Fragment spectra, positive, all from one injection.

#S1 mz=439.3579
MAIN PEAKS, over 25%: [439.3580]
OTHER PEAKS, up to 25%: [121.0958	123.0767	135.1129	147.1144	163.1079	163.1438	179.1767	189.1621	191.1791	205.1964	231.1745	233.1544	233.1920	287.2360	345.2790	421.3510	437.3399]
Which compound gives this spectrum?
Ion formula C30H47O2+; adduct and structure open. Elutes at 5.9 min.

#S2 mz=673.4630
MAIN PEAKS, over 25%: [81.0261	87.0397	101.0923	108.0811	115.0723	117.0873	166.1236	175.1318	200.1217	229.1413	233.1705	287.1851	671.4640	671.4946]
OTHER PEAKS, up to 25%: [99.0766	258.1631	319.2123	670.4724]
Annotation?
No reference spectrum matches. No confident formula. Fragments with one fitting formula: 166.1236 C10H16NO+, 108.0811 C7H10N+. Elutes at 5.9 min.

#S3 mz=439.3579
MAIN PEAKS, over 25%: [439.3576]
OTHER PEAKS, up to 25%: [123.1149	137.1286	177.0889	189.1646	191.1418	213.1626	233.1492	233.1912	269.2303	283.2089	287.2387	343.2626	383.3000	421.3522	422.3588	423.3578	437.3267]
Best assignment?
Tentative composition C30H47O2+. Elutes at 5.9 min.

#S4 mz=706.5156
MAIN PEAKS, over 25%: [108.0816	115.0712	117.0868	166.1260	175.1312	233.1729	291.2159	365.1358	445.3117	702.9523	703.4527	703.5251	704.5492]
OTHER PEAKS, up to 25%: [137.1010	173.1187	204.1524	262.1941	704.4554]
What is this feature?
Tentative composition C41H73NO6P+. This ion alone may not settle the call. Elutes at 5.9 min.

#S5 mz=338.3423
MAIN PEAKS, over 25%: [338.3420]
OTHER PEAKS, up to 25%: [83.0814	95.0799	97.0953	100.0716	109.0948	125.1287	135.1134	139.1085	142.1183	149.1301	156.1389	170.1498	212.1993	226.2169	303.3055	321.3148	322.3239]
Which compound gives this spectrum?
Ion C22H44NO+, likely [M+H]+ of C22H43NO; structure open. This scan alone may not settle the call. Elutes at 5.9 min.
Peak formulas, by exact mass: m/z 149.1301 C11H17+ (C11H27NO lost); m/z 156.1389 C9H18NO+ (C13H26 lost); m/z 212.1993 C13H26NO+ (C9H18 lost); m/z 226.2169 C14H28NO+ (C8H16 lost); m/z 303.3055 C22H39+ (H2O + NH3 lost); m/z 321.3148 C22H41O+ (NH3 lost); m/z 338.3420 precursor

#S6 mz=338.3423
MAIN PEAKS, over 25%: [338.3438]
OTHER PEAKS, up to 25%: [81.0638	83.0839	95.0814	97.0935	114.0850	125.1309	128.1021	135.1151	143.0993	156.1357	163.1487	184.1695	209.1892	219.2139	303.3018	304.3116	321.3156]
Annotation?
Probably FA 22:1 amide, C22H43NO, as [M+H]+. Elutes at 5.9 min.

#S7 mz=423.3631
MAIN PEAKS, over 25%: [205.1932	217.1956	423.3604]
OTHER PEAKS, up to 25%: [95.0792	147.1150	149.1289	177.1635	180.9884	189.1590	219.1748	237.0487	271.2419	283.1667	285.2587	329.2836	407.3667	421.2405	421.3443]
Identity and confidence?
Tentative composition C30H47O+. This scan alone may not settle the call. Elutes at 6.0 min.

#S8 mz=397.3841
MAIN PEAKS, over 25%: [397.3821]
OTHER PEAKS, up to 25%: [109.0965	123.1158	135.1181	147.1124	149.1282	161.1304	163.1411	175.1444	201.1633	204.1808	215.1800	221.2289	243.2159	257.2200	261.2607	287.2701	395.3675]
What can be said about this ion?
Tentative composition C29H49+. Elutes at 6.0 min.

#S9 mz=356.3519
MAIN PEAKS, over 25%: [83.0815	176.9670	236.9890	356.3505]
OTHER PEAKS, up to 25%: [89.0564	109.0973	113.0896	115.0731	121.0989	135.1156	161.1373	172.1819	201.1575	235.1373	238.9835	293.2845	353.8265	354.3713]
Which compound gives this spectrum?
Tentative composition C22H46NO2+. Elutes at 6.0 min.

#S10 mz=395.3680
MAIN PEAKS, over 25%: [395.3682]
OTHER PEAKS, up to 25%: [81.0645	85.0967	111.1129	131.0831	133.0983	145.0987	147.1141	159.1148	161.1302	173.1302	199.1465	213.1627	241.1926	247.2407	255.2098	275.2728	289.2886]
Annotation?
Tentative composition C29H47+. Elutes at 6.0 min.

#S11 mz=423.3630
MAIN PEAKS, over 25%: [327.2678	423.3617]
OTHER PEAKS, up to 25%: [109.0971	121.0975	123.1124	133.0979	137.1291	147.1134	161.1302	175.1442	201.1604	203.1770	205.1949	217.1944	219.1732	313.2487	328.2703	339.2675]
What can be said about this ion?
Ion C30H47O+, likely [M+H]+ of C30H46O; structure open. Elutes at 6.0 min.
Peak formulas, by exact mass: m/z 161.1302 C12H17+; m/z 203.1770 C15H23+; m/z 205.1949 C15H25+; m/z 217.1944 C16H25+; m/z 219.1732 C15H23O+; m/z 313.2487 C22H33O+ (C8H14 lost); m/z 327.2678 C23H35O+ (C7H12 lost); m/z 339.2675 C24H35O+ (C6H12 lost)

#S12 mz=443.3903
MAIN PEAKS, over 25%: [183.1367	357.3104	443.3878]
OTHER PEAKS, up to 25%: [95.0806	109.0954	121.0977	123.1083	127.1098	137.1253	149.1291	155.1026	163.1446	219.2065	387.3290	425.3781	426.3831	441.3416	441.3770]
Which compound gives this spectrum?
Ion formula C30H51O2+; adduct and structure open. This scan alone may not settle the call. Elutes at 6.0 min.

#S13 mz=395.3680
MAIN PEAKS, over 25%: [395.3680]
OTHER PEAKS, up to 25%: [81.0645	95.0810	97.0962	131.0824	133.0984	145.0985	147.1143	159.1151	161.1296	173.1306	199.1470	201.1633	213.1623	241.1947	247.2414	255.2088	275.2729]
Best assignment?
Tentative composition C29H47+. Elutes at 6.0 min.

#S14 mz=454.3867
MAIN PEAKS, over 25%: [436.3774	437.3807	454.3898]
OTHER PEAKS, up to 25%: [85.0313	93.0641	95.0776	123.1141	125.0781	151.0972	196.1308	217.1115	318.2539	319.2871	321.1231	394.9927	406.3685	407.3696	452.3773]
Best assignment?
Tentative composition C27H52NO4+. This scan alone may not settle the call. Elutes at 6.1 min.
Peak formulas, by exact mass: m/z 151.0972 C6H15O4+; m/z 196.1308 C11H18NO2+; m/z 406.3685 C26H48NO2+ (CH4O2 lost); m/z 436.3774 C27H50NO3+ (H2O lost); m/z 454.3898 precursor

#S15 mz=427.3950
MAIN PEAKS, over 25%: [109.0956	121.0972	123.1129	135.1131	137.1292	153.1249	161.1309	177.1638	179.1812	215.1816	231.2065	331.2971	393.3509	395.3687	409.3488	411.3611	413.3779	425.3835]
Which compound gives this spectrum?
Tentative composition C30H51O+. Much of the strong signal is not assigned to this ion. Elutes at 6.2 min.

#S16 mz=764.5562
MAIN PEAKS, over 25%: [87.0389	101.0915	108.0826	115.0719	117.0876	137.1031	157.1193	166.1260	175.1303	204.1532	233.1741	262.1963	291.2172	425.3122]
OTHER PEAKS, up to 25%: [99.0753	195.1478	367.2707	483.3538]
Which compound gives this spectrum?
Tentative composition C42H79NNaO9+. This ion alone may not settle the call. Much of the strong signal is not assigned to this ion. Elutes at 6.2 min.

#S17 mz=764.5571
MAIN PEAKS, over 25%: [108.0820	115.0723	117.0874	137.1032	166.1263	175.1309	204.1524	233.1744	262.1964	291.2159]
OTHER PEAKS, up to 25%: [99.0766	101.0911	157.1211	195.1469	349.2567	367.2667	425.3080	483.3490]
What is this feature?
Probably HexCer 36:2;O3, C42H79NO9, as [M+Na]+. This ion alone may not settle the call. Elutes at 6.2 min.
Peak formulas, by exact mass: m/z 108.0820 C7H10N+; m/z 157.1211 C9H17O2+; m/z 175.1309 C9H19O3+; m/z 233.1744 C12H25O4+; m/z 291.2159 C15H31O5+; m/z 349.2567 C18H37O6+; m/z 367.2667 C18H39O7+; m/z 425.3080 C21H45O8+; m/z 483.3490 C24H51O9+

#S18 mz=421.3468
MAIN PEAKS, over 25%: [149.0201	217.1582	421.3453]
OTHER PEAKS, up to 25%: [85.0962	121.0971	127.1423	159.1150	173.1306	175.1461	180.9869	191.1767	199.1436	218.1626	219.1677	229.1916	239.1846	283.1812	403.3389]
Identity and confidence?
Tentative composition C30H45O+. This scan alone may not settle the call. Elutes at 6.2 min.
Chance of each structure for C30H46O2 [M+H-H2O]+: CC(C)C1C(O)CC2(C)CCC3(C)C(=CCC4C5(C)C=CC(=O)C(C)(C)C5CCC43C)C12 (0.10); not listed (0.90)
Peak formulas, by exact mass: m/z 159.1150 C12H15+; m/z 173.1306 C13H17+; m/z 175.1461 C13H19+; m/z 191.1767 C14H23+; m/z 217.1582 C15H21O+; m/z 229.1916 C17H25+ (C13H20O lost); m/z 421.3453 precursor

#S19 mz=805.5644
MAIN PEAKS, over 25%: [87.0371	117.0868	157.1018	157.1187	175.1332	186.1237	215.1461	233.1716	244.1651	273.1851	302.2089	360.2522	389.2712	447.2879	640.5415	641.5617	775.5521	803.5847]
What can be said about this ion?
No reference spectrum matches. No confident formula. Precursor loses CH2O to 775.5521. Elutes at 6.2 min.

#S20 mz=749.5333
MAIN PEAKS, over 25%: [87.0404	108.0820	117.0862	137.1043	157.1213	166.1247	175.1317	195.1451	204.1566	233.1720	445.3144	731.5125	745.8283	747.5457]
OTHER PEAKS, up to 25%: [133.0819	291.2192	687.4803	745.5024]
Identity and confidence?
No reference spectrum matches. No confident formula. Fragments with one fitting formula: 108.0820 C7H10N+. Elutes at 6.3 min.

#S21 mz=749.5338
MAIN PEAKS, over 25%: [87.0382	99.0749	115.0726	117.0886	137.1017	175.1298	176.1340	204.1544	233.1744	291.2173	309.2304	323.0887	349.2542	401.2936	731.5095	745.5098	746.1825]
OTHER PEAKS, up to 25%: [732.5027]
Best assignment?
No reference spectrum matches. No confident formula. Precursor loses NH3 to 732.5027. Elutes at 6.3 min.

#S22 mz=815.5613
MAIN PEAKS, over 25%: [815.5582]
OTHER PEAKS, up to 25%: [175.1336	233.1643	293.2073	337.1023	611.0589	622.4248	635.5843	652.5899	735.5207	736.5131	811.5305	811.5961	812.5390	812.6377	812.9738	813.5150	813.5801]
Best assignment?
Tentative composition C46H81NaO8P+. This ion alone may not settle the call. Elutes at 6.3 min.

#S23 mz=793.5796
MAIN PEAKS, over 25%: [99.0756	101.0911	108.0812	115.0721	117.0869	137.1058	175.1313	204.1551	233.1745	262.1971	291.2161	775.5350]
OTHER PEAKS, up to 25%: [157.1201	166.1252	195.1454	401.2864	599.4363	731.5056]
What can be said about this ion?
Tentative composition C44H83NaO8P+. This ion alone may not settle the call. Much of the strong signal is not assigned to this ion. Elutes at 6.3 min.

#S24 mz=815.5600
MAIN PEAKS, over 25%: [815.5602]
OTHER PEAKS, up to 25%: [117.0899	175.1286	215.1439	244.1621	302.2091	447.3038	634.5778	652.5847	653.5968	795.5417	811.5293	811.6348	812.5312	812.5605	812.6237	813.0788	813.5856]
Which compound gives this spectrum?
Tentative composition C46H81NaO8P+. This ion alone may not settle the call. Elutes at 6.3 min.

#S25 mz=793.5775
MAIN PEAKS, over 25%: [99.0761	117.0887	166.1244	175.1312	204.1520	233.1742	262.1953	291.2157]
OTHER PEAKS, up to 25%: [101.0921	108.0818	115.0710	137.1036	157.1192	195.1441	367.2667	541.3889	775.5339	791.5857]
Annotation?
Tentative composition C44H83NaO8P+. This ion alone may not settle the call. Elutes at 6.3 min.

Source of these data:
Organism: Homo sapiens
Mass spectrometer: maXis
Study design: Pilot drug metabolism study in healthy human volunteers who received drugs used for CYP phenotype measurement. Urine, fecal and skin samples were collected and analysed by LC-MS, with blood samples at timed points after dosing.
Sample: clinical group: healthy; material: skin
Project: DrugMetabolism
